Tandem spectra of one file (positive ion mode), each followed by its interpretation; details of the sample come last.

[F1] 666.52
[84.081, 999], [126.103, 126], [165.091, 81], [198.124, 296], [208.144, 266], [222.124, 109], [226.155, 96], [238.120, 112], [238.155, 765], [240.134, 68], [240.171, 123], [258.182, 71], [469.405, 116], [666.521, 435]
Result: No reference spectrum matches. Formula: undetermined. Fragments with one fitting formula: 84.081 C5H10N+. Commonly read as 84.081 (lysine or pipecolate immonium), though other structures fit. RT = 455 s

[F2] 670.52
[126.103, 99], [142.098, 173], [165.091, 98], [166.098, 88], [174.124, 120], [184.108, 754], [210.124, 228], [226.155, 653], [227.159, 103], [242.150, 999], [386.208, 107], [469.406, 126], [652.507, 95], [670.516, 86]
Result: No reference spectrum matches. Formula: undetermined. Fragments with one fitting formula: 166.098 C8H12N3O+, 142.098 C6H12N3O+. RT = 453 s

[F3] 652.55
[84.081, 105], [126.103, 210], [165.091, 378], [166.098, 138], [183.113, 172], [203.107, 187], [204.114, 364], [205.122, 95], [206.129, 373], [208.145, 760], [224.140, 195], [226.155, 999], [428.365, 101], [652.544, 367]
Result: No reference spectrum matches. Formula: undetermined. Fragments with one fitting formula: 166.098 C8H12N3O+, 84.081 C5H10N+. RT = 456 s

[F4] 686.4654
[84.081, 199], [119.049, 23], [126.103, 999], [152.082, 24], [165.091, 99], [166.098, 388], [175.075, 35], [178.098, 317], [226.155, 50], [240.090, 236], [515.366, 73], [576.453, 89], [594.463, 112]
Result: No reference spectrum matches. Formula: undetermined. Fragments with one fitting formula: 166.098 C8H12N3O+, 84.081 C5H10N+. Commonly read as 84.081 (lysine or pipecolate immonium), though other structures fit. RT = 458 s

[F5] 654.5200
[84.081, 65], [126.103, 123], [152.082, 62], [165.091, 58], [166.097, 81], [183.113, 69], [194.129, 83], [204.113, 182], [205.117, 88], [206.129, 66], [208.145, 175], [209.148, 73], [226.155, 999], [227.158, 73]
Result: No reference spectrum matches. Formula: undetermined. Fragments with one fitting formula: 166.097 C8H12N3O+, 152.082 C7H10N3O+, 84.081 C5H10N+. RT = 460 s

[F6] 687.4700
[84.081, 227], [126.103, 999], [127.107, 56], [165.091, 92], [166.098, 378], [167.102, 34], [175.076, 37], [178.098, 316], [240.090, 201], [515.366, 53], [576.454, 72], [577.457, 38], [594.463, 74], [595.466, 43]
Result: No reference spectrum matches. Formula: undetermined. Fragments with one fitting formula: 166.098 C8H12N3O+, 84.081 C5H10N+. Commonly read as 84.081 (lysine or pipecolate immonium), though other structures fit. RT = 458 s

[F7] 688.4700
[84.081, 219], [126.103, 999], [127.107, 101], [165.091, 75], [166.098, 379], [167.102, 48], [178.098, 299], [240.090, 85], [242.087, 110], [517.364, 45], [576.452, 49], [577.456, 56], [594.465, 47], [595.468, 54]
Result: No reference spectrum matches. Formula: undetermined. Fragments with one fitting formula: 166.098 C8H12N3O+, 84.081 C5H10N+. Commonly read as 84.081 (lysine or pipecolate immonium), though other structures fit. RT = 458 s

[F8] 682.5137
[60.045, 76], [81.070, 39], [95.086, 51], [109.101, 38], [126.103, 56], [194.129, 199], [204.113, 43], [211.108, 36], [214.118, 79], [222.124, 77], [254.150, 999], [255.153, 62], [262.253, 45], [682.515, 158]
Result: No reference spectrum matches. Formula: undetermined. Fragments with one fitting formula: 95.086 C7H11+, 60.045 C2H6NO+. RT = 457 s

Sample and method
Source: Euphorbiaceae
Acquired on: Q-Exactive Plus
Preparation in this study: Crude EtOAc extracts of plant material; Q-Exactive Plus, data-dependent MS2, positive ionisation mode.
Material: plant crude extract
Setting: New Caledonia
Method: Q-Exactive Plus, ddMS2, positive mode
Extract: ethyl acetate
Data set: New Caledonian Euphorbiaceae part1
